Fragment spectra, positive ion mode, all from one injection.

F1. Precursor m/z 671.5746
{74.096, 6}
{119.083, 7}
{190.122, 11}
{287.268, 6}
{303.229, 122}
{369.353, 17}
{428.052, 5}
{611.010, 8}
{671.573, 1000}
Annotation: A weak lead: CE 18:2, C45H76O2, [M+Na]+.
Annotated peaks: 303.229: C18H32NaO2+ | 671.573: C45H76NaO2+ (precursor)

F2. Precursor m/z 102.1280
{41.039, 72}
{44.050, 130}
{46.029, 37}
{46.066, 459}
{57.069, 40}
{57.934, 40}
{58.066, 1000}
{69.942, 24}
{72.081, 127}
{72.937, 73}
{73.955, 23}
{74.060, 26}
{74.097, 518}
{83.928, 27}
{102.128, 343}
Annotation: Likely Triethylamine, CCN(CC)CC (C6H15N, [M+H]+). Class: Organonitrogen compounds.
Possible structures for C6H15N [M+H]+ (probability): Triethylamine, CCN(CC)CC 80% | other 20%
Annotated peaks: 41.039: C3H5+ loss of C3H11N | 44.050: C2H6N+ loss of C4H10 | 46.066: C2H8N+ loss of C4H8 | 58.066: C3H8N+ loss of C3H8 | 72.081: C4H10N+ loss of C2H6 | 74.097: C4H12N+ loss of C2H4 | 102.128: C6H16N+ (precursor)

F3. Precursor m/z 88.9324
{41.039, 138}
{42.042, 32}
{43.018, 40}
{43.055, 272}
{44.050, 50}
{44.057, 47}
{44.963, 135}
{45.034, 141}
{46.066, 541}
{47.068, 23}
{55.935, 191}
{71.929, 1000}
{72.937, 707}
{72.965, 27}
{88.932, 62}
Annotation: Reads as iron adduct ion (FeHO2+).

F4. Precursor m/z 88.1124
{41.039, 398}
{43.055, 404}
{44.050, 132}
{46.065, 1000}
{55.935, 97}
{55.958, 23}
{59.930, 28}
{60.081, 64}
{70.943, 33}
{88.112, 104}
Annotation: Ion C5H14N+, likely [M+H]+ of C5H13N; structure open. Class: Organonitrogen compounds.
Possible structures for C5H13N [M+H]+ (probability): N-ethylpropan-1-amine, CCCNCC 16% | N,N-dimethylpropan-1-amine, CCCN(C)C 8% | N-ethylpropan-2-amine, CCNC(C)C 4% | methanidyl-methyl-propan-2-ylazanium, [CH2-][NH+](C)C(C)C 3% | other 69%
Annotated peaks: 41.039: C3H5+ loss of C2H9N | 43.055: C3H7+ loss of C2H7N | 44.050: C2H6N+ loss of C3H8 | 46.065: C2H8N+ loss of C3H6 | 60.081: C3H10N+ loss of C2H4 | 88.112: C5H14N+ (precursor)

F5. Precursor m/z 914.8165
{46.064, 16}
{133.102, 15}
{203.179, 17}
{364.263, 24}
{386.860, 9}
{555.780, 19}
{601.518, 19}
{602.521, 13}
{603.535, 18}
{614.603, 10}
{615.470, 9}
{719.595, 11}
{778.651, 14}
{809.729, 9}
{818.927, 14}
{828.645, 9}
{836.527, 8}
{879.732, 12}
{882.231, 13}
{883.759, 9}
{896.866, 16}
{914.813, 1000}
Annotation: Ion formula probably C58H108NO6+.

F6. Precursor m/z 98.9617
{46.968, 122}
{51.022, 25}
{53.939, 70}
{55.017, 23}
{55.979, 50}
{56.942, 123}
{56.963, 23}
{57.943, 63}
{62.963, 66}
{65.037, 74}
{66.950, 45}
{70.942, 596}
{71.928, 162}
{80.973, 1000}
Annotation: Reads as inorganic or metal-containing ion.

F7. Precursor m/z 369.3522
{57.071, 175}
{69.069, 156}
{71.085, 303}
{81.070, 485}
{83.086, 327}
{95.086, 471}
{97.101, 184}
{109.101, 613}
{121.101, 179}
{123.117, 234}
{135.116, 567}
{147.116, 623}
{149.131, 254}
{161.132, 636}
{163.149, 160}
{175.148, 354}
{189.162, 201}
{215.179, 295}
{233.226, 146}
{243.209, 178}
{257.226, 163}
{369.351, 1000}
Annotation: [M+H-H2O]+ of C27H46O; best candidate, uncertain: Cholesterol, CC(C)CCCC(C)C1CCC2C3CC=C4CC(O)CCC4(C)C3CCC12C. Class: Steroids and steroid derivatives.
Possible structures for C27H46O [M+H-H2O]+ (probability): Cholesterol, CC(C)CCCC(C)C1CCC2C3CC=C4CC(O)CCC4(C)C3CCC12C 60% | other 40%
Annotated peaks: 57.071: C4H9+ | 69.069: C5H9+ | 71.085: C5H11+ | 81.070: C6H9+ | 83.086: C6H11+ | 95.086: C7H11+ | 97.101: C7H13+ | 109.101: C8H13+ | 121.101: C9H13+ | 123.117: C9H15+ | 135.116: C10H15+ | 147.116: C11H15+ | 161.132: C12H17+ | 163.149: C12H19+ | 175.148: C13H19+ | 215.179: C16H23+ | 233.226: C17H29+ | 257.226: C19H29+ | 369.351: C27H45+ (precursor)

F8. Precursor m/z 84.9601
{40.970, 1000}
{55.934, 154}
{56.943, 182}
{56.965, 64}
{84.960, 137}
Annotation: Reads as inorganic or metal-containing ion.

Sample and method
Sample origin: Homo sapiens
Mass spectrometer: 6545 Q-TOF LC/MS
Dose: 50 uL injection
Title: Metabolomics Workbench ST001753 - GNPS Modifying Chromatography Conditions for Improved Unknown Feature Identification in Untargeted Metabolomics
